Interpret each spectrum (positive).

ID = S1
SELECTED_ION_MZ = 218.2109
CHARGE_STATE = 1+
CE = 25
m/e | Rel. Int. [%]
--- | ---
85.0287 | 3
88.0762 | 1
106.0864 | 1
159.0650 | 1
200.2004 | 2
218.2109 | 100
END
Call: The ion is C12H28NO2+. Eluted at 59 s.

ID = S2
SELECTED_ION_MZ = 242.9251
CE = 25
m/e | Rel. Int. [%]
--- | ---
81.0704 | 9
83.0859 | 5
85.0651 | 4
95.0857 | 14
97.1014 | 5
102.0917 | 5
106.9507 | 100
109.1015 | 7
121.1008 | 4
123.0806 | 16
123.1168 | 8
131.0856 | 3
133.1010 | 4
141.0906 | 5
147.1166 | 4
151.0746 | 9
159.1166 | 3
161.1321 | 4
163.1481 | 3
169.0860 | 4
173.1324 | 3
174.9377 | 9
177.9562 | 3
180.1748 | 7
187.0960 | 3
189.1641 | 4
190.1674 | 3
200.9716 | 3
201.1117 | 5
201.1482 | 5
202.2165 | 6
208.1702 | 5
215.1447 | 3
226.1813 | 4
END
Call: Reads as salt cluster ion (C3HO4F3Na2K+). Estimated probability 0.93. Eluted at 59 s.

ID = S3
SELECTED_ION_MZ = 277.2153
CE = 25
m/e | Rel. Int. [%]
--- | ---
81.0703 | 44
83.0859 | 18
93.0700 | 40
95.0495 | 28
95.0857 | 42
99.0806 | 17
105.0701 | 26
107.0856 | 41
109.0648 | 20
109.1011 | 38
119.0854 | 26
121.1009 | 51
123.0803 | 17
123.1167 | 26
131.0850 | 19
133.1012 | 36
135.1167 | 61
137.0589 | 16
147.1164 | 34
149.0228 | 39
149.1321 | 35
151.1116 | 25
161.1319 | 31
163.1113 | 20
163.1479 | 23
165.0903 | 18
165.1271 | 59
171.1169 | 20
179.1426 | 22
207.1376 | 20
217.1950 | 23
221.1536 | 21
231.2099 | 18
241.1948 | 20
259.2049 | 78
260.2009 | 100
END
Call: Neutral losses: H2O to 259.2049, 2 H2O to 241.1948, C4H8 to 221.1536, C2H4O2 to 217.1950. Small ions: 165.1271 C11H17O+, 163.1479 C12H19+, 151.1116 C10H15O+, 149.1321 C11H17+, 147.1164 C11H15+, 135.1167 C10H15+, 133.1012 C10H13+, 123.1167 C9H15+, 123.0803 C8H11O+, 121.1009 C9H13+, 119.0854 C9H11+, 109.1011 C8H13+, 109.0648 C7H9O+, 107.0856 C8H11+, 105.0701 C8H9+, 99.0806 C6H11O+, 95.0857 C7H11+, 95.0495 C6H7O+, 93.0700 C7H9+, 83.0859 C6H11+, 81.0703 C6H9+. Eluted at 62 s.

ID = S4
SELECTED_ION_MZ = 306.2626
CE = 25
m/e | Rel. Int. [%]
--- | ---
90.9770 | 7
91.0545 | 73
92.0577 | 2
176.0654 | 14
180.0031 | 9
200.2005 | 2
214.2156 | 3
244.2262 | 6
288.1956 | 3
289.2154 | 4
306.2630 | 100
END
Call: The ion is C16H36NO4+. This scan alone may not settle the call. Estimated probability 0.93. Eluted at 62 s.
Peak formulas, by exact mass: 306.2630 = precursor; 91.0545 = C7H7+

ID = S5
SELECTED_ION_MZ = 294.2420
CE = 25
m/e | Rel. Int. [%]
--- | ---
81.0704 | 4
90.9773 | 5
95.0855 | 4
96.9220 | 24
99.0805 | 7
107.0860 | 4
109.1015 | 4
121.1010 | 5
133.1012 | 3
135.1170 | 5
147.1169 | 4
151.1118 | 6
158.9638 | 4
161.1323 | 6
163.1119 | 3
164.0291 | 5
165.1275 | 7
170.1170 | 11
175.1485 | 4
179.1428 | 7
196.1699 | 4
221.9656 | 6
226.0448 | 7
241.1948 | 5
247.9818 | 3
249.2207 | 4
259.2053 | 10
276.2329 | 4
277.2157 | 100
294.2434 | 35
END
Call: Neutral losses: NH3 to 277.2157. Small ions: 165.1275 C11H17O+, 161.1323 C12H17+, 151.1118 C10H15O+, 135.1170 C10H15+, 121.1010 C9H13+, 99.0805 C6H11O+. The spectrum may be mixed. Eluted at 62 s.

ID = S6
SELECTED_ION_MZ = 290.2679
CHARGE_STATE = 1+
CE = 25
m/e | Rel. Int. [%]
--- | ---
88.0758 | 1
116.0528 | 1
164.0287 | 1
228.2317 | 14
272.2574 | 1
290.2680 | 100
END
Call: Ion C16H36NO3+, likely [M+H]+ of C16H35NO3; structure open. Estimated probability 0.81. Eluted at 64 s.
Chance of each structure for C16H35NO3 [M+H]+: N,N-bis(2-hydroxyethyl)dodecan-1-amine oxide, CCCCCCCCCCCC[N+]([O-])(CCO)CCO: 0.23; 2-[decyl-[2-(2-hydroxyethoxy)ethyl]amino]ethanol, CCCCCCCCCCN(CCO)CCOCCO: 0.21; 1-[bis(2-hydroxyethyl)amino]dodecan-2-ol, CCCCCCCCCCC(O)CN(CCO)CCO: 0.05; not listed: 0.51
Peak formulas, by exact mass: 290.2680 = precursor; 228.2317 = C14H30NO+ (loss of C2H6O2); 88.0758 = C4H10NO+

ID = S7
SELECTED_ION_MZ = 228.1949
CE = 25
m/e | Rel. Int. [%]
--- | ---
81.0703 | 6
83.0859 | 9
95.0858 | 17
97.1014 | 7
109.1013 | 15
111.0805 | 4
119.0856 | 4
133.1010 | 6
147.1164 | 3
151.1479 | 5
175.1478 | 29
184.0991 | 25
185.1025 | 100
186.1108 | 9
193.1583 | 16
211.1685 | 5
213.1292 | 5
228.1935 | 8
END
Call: The ion is C13H26NO2+. Eluted at 65 s.

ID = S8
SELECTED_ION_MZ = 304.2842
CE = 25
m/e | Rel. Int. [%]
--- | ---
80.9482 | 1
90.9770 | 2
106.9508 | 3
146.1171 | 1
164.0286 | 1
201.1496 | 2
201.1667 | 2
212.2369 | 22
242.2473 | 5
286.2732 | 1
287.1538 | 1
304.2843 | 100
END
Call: Tentative composition C17H38NO3+. Estimated probability 0.83. Eluted at 65 s.
Peak formulas, by exact mass: 304.2843 = precursor; 242.2473 = C15H32NO+ (loss of C2H6O2); 212.2369 = C14H30N+ (loss of C3H8O3)

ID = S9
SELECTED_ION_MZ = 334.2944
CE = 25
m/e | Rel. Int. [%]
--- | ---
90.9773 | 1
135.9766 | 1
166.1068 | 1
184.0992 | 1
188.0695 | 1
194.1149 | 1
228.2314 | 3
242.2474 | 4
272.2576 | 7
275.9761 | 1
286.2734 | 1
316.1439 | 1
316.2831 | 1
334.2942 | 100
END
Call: Ion C18H40NO4+, likely [M+H]+ of C18H39NO4; structure open. This scan alone may not settle the call. Estimated probability 0.88. Eluted at 65 s.
Chance of each structure for C18H39NO4 [M+H]+: CCCCCCCCCCCC[N+]([O-])(CCO)CCOCCO (in silico): 0.11; 3-[2,3-dihydroxypropyl(dodecyl)amino]propane-1,2-diol, CCCCCCCCCCCCN(CC(O)CO)CC(O)CO: 0.10; not listed: 0.79
Peak formulas, by exact mass: 334.2942 = precursor; 286.2734 = C17H36NO2+ (loss of CH4O2); 272.2576 = C16H34NO2+ (loss of C2H6O2); 242.2474 = C15H32NO+ (loss of C3H8O3); 228.2314 = C14H30NO+ (loss of C4H10O3); 166.1068 = C6H16NO4+ (loss of C12H24)

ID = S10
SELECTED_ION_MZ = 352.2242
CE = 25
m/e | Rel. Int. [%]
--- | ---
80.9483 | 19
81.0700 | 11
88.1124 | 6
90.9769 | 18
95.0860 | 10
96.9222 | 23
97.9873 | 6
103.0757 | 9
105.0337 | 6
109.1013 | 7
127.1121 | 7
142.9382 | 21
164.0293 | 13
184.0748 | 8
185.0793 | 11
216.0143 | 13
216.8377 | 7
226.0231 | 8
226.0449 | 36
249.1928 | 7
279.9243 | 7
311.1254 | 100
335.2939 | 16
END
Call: Small ions: 127.1121 C8H15O+, 109.1013 C8H13+, 103.0757 C5H11O2+, 95.0860 C7H11+, 88.1124 C5H14N+, 81.0700 C6H9+. Eluted at 65 s.

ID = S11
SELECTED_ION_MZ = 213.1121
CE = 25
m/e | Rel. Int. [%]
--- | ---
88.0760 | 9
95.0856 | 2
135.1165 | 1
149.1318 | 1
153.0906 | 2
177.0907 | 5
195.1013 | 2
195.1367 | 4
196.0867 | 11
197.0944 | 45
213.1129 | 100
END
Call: Ion C12H13N4+, likely [M+H]+ of C12H12N4; structure open. Estimated probability 0.86. Eluted at 66 s.
Chance of each structure for C12H12N4 [M+H]+: carbazole-3,6,9-triamine, Nc1ccc2c(c1)c1cc(N)ccc1n2N: 0.12; carbazole-2,7,9-triamine, Nc1ccc2c3ccc(N)cc3n(N)c2c1: 0.10; 5,10-dihydrophenazine-2,8-diamine, Nc1ccc2c(c1)Nc1cc(N)ccc1N2: 0.05; biphenylene-2,3,6,7-tetramine, Nc1cc2c(cc1N)-c1cc(N)c(N)cc1-2: 0.05; not listed: 0.68
Peak formulas, by exact mass: 213.1129 = precursor; 197.0944 = C12H11N3+•; 196.0867 = C12H10N3+ (loss of NH3)

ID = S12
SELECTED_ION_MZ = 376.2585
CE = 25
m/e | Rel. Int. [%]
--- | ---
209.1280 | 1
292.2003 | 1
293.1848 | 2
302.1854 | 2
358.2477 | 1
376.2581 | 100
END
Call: The ion is C21H34N3O3+. Eluted at 67 s.

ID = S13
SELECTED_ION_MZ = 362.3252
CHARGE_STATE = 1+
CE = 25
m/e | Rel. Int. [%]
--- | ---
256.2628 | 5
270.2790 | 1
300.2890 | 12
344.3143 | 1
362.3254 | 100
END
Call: Ion C20H44NO4+, likely [M+H]+ of C20H43NO4; structure open. Estimated probability 0.87. Eluted at 70 s.
Chance of each structure for C20H43NO4 [M+H]+: CCCCCCCCCCCCN(CCOCCO)CCOCCO: 0.36; not listed: 0.64
Peak formulas, by exact mass: 362.3254 = precursor; 300.2890 = C18H38NO2+ (loss of C2H6O2); 270.2790 = C17H36NO+ (loss of C3H8O3); 256.2628 = C16H34NO+ (loss of C4H10O3)

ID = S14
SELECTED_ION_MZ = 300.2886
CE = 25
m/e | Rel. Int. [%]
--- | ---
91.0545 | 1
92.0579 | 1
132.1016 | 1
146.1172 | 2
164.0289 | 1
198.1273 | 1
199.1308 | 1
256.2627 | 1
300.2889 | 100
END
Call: Tentative composition C18H38NO2+. Estimated probability 0.81. Eluted at 70 s.
Chance of each structure for C18H38NO2 [M]+: 2-(4-dodecylmorpholin-4-ium-4-yl)ethanol, CCCCCCCCCCCC[N+]1(CCO)CCOCC1: 0.50; not listed: 0.50
Peak formulas, by exact mass: 300.2889 = precursor; 256.2627 = C16H34NO+ (loss of C2H4O); 146.1172 = C7H16NO2+ (loss of C11H22); 132.1016 = C6H14NO2+ (loss of C12H24); 91.0545 = C7H7+

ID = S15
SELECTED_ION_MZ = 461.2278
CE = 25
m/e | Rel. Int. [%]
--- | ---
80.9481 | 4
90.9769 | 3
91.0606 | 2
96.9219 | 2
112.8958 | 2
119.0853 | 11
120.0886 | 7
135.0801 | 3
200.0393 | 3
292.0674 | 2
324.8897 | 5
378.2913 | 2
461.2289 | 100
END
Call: Small ions: 135.0801 C9H11O+, 119.0853 C9H11+. Eluted at 70 s.

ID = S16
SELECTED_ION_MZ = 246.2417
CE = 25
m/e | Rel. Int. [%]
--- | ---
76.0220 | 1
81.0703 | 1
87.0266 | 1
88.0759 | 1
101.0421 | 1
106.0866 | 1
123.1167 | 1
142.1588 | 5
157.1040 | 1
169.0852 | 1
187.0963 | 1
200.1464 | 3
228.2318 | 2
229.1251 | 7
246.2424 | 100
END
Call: The ion is C14H32NO2+. This scan alone may not settle the call. Eluted at 71 s.

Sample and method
Organism or sample type: Homo sapiens
Acquired on: ABI Sciex 6600 TripleTOF
Sample metadata: strain: PLC/PRF/5 (PLC) hepatocellular carcinoma cell line; material: Cultured cells; genotype: circLARP2 knockout; chromatography: HILIC; ACQUITY UPLC BEH Amide (100 x 2.1mm,1.7um)
Data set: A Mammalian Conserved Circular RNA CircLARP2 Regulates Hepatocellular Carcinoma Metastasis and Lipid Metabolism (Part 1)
